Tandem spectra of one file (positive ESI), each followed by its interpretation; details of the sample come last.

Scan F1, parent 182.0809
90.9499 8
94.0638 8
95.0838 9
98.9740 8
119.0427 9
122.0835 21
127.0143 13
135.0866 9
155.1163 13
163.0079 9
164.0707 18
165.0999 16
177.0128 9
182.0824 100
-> Not annotated. Observed at 226 s.

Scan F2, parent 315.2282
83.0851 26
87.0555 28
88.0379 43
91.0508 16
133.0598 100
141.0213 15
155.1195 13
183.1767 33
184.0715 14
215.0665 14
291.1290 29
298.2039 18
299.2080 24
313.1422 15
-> [M+H]+ of C16H30N2O4; a weak lead is Asn-C12:0, CCCCCCCCCCCC(=O)NC(CC(N)=O)C(=O)O or something close to it. Observed at 227 s.
Annotated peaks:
  83.0851 = C6H11+
  87.0555 = C3H7N2O+
  88.0379 = C3H6NO2+
  91.0508 = C2H7N2O2+
  133.0598 = C4H9N2O3+
Possible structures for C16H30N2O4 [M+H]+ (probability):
  Asn-C12:0, CCCCCCCCCCCC(=O)NC(CC(N)=O)C(=O)O, p=0.20
  4-amino-3-(dodecanoylamino)-4-oxobutanoic acid, CCCCCCCCCCCC(=O)NC(CC(=O)O)C(N)=O, p=0.05
  other, p=0.75

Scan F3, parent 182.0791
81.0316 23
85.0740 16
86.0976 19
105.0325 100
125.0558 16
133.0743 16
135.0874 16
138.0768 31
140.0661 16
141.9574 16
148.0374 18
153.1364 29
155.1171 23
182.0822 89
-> By mass alone: 86.0976 C5H12N+. Commonly read as 86.0976 (leucine or isoleucine immonium), though other structures fit. Observed at 228 s.

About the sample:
Species: Escherichia coli
MS platform: maXis 4G
Study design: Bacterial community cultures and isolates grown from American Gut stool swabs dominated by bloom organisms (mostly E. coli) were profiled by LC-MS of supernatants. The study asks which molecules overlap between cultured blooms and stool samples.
Sample metadata: material: culture supernatant; medium: tryptic soy broth; extract: solid-phase extraction, methanol eluate
Title: AMG Bloom Attack
MassIVE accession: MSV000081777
